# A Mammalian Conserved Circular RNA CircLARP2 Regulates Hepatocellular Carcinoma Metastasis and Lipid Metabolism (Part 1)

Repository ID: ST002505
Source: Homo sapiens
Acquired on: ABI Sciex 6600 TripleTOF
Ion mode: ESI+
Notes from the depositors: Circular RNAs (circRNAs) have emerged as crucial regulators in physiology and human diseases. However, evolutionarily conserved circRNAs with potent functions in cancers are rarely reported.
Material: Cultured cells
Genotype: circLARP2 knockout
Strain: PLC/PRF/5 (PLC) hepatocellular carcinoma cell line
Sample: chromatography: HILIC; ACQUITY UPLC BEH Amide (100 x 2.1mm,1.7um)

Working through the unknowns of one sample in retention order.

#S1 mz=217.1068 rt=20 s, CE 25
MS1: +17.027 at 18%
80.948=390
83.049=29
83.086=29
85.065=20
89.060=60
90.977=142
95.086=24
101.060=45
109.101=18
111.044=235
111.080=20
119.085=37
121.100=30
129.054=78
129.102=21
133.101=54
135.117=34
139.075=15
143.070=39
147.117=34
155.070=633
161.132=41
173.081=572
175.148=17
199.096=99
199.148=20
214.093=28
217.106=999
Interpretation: C10H17O5+; most likely C10H16O5 as [M+H]+. No structure assigned.
Annotated peaks: 217.106 precursor; 173.081 C8H13O4+; 155.070 C8H11O3+; 143.070 C7H11O3+; 129.054 C6H9O3+; 121.100 C9H13+; 119.085 C9H11+; 111.044 C6H7O2+; 101.060 C5H9O2+; 89.060 C4H9O2+; 83.086 C6H11+; 83.049 C5H7O+
Candidates, with the chance of each: Lactone G (AA-DEG), O=C1CCCCC(=O)OCCOCCO1 as [M+H]+, p=0.29; bis(2-hydroxyethyl) hexanedioate, O=C(CCCCC(=O)OCCO)OCCO as [M+H-H2O]+, p=0.05; other, p=0.66

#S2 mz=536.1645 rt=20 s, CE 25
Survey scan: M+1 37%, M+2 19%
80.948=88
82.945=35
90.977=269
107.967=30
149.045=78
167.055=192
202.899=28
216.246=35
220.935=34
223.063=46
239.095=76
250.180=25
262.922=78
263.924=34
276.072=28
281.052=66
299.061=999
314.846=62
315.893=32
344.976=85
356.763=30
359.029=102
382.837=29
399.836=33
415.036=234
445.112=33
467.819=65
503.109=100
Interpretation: Reads as siloxane background ion.

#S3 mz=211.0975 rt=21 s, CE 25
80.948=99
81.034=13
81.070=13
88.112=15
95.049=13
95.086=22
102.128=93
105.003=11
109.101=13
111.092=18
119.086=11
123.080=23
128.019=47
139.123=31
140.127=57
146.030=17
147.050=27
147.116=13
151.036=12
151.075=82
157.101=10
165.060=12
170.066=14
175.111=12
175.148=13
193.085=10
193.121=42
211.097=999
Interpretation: Ion formula probably C11H15O4+. The spectrum may be mixed.

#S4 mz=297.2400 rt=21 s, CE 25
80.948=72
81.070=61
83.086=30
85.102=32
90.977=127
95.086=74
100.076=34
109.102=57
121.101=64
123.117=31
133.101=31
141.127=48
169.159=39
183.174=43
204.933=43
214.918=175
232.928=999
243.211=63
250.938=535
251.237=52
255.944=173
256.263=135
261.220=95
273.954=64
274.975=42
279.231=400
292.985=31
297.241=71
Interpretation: Losses from the precursor: H2O to 279.231. Low-mass fragments fit 95.086 C7H11+, 81.070 C6H9+. No formula scored well. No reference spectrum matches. The spectrum may be mixed.

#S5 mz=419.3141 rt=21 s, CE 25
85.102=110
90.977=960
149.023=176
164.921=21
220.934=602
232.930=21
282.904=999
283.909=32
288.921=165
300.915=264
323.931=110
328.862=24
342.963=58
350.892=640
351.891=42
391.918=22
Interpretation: Ion formula C26H43O4+; adduct and structure open. Some main peaks are unassigned, so the spectrum may be mixed. The spectrum may be mixed.

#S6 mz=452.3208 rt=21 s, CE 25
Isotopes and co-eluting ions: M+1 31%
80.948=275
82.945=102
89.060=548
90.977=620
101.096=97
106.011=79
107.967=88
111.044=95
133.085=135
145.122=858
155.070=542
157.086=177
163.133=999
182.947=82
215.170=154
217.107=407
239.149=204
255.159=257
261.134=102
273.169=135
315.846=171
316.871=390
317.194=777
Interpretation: Likely Bis[2-(2-butoxyethoxy)ethyl] hexandioate, CCCCOCCOCCOC(=O)CCCCC(=O)OCCOCCOCCCC or a close isomer (C22H42O8, [M+NH4]+).
Annotated peaks: 239.149 C10H23O6+; 217.107 C10H17O5+; 163.133 C8H19O3+; 157.086 C8H13O3+; 155.070 C8H11O3+; 145.122 C8H17O2+; 133.085 C6H13O3+; 111.044 C6H7O2+; 101.096 C6H13O+; 89.060 C4H9O2+
Candidates for C22H42O8 [M+NH4]+, with the chance of each: Bis[2-(2-butoxyethoxy)ethyl] hexandioate, CCCCOCCOCCOC(=O)CCCCC(=O)OCCOCCOCCCC, p=0.34; bis[2-(2-butoxyethoxy)ethyl] 2-propylpropanedioate, CCCCOCCOCCOC(=O)C(CCC)C(=O)OCCOCCOCCCC, p=0.04; bis[2-[2-(2-methylpropoxy)ethoxy]ethyl] hexanedioate, CC(C)COCCOCCOC(=O)CCCCC(=O)OCCOCCOCC(C)C, p=0.04; bis[2-(2-butoxyethoxy)ethyl] 3-methylpentanedioate, CCCCOCCOCCOC(=O)CC(C)CC(=O)OCCOCCOCCCC, p=0.03; other, p=0.55

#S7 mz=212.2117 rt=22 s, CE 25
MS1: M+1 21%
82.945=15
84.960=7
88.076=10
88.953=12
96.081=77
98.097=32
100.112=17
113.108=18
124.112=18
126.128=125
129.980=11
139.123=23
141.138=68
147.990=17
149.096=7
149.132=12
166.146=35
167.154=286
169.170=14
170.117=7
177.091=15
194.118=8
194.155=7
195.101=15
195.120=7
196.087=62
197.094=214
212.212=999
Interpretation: Ion formula probably C12H26N3+. This spectrum alone may not be enough to confirm it.
Annotated peaks: 212.212 precursor; 169.170 C10H21N2+; 167.154 C10H19N2+; 141.138 C8H17N2+; 139.123 C8H15N2+; 126.128 C8H16N+; 124.112 C8H14N+; 113.108 C6H13N2+; 100.112 C6H14N+; 98.097 C6H12N+; 96.081 C6H10N+

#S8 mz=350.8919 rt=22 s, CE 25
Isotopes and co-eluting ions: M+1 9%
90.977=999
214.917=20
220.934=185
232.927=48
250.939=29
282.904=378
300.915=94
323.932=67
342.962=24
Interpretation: Reads as inorganic or metal-containing ion.

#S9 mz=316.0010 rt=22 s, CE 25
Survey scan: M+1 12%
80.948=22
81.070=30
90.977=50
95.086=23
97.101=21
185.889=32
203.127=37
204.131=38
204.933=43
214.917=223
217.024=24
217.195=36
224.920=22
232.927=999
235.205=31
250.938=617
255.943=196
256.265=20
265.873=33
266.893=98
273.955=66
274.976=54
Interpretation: Reads as inorganic or metal-containing ion.

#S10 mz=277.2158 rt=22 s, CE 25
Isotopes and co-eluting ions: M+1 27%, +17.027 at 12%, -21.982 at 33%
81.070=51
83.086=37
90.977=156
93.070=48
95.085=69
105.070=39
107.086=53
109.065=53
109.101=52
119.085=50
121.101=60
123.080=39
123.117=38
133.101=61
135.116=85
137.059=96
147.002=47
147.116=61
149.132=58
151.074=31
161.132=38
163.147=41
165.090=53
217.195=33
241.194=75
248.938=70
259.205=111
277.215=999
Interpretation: Ion formula C18H29O2+; adduct and structure open.
Annotated peaks: 277.215 precursor; 217.195 C16H25+; 165.090 C10H13O2+; 163.147 C12H19+; 161.132 C12H17+; 149.132 C11H17+; 147.116 C11H15+; 137.059 C8H9O2+; 135.116 C10H15+; 133.101 C10H13+; 123.117 C9H15+; 123.080 C8H11O+; 121.101 C9H13+; 119.085 C9H11+; 109.101 C8H13+; 109.065 C7H9O+; 107.086 C8H11+; 105.070 C8H9+; 95.085 C7H11+; 93.070 C7H9+; 83.086 C6H11+; 81.070 C6H9+

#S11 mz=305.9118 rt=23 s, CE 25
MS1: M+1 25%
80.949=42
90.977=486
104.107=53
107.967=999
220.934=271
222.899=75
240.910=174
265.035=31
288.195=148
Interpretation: Reads as inorganic or metal-containing ion.

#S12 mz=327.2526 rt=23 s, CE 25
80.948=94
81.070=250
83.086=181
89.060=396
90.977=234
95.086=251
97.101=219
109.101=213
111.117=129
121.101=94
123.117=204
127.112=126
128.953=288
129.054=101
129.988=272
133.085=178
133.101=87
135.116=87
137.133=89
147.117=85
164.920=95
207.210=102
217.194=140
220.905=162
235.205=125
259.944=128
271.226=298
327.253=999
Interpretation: A weak lead: MG 16:2, C19H34O4, [M+H]+. The spectrum may be mixed.
Annotated peaks: 327.253 precursor; 235.205 C16H27O+; 207.210 C15H27+; 147.117 C11H15+; 137.133 C10H17+; 135.116 C10H15+; 133.101 C10H13+; 129.054 C6H9O3+; 127.112 C8H15O+; 123.117 C9H15+; 121.101 C9H13+; 111.117 C8H15+; 109.101 C8H13+; 97.101 C7H13+; 95.086 C7H11+; 83.086 C6H11+; 81.070 C6H9+

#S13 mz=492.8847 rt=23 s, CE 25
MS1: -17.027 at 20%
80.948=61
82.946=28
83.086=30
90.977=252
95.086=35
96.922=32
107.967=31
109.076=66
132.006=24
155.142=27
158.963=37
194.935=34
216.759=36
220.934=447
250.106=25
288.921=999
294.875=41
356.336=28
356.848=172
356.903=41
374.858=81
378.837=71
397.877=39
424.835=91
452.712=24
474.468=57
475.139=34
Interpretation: Reads as inorganic or metal-containing ion.

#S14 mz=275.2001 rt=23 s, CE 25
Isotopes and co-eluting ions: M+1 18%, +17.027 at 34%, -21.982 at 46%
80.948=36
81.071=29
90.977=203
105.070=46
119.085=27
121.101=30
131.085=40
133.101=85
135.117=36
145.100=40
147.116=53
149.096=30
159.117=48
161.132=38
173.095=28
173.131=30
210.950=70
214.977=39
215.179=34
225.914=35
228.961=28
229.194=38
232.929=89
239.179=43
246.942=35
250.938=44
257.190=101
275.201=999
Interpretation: Ion formula C18H27O2+; adduct and structure open. Another ion of the same compound would help confirm this.
Annotated peaks: 275.201 precursor; 257.190 C18H25O+; 239.179 C18H23+; 215.179 C16H23+; 161.132 C12H17+; 159.117 C12H15+; 149.096 C10H13O+; 147.116 C11H15+; 145.100 C11H13+; 135.117 C10H15+; 133.101 C10H13+; 131.085 C10H11+; 121.101 C9H13+; 119.085 C9H11+; 105.070 C8H9+; 81.071 C6H9+

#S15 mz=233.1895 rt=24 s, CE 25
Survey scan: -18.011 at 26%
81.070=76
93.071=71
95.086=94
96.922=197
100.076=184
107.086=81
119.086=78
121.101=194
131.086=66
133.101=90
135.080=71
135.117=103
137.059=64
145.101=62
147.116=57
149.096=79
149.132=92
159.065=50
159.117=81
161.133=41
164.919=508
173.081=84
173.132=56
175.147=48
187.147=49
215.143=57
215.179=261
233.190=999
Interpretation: Ion formula C16H25O+; adduct and structure open.
Annotated peaks: 233.190 precursor; 215.179 C16H23+; 187.147 C14H19+; 175.147 C13H19+; 173.132 C13H17+; 161.133 C12H17+; 159.117 C12H15+; 149.132 C11H17+; 149.096 C10H13O+; 147.116 C11H15+; 145.101 C11H13+; 135.117 C10H15+; 135.080 C9H11O+; 133.101 C10H13+; 131.086 C10H11+; 121.101 C9H13+; 119.086 C9H11+; 107.086 C8H11+; 95.086 C7H11+; 93.071 C7H9+; 81.070 C6H9+

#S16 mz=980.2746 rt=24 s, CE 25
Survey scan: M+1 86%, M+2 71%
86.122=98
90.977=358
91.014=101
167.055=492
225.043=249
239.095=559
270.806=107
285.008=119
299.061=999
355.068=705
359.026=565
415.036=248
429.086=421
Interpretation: Reads as siloxane background ion.

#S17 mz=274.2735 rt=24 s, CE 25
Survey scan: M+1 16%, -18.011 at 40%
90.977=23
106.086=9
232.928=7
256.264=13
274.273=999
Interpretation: Ion formula C16H36NO2+; adduct and structure open.

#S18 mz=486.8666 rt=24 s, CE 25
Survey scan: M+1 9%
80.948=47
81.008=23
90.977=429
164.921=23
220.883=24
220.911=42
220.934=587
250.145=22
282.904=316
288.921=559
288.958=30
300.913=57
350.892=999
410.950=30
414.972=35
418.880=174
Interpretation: Reads as inorganic or metal-containing ion.

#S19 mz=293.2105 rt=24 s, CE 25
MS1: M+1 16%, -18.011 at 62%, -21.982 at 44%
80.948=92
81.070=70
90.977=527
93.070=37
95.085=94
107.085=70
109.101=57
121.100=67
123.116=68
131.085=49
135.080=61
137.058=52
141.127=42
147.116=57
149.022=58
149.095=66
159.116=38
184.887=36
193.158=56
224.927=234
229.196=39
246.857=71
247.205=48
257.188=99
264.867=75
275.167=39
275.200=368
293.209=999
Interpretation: Low-mass fragments fit 135.080 C9H11O+, 109.101 C8H13+, 107.085 C8H11+, 95.085 C7H11+, 93.070 C7H9+, 81.070 C6H9+. No formula scored well. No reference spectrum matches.
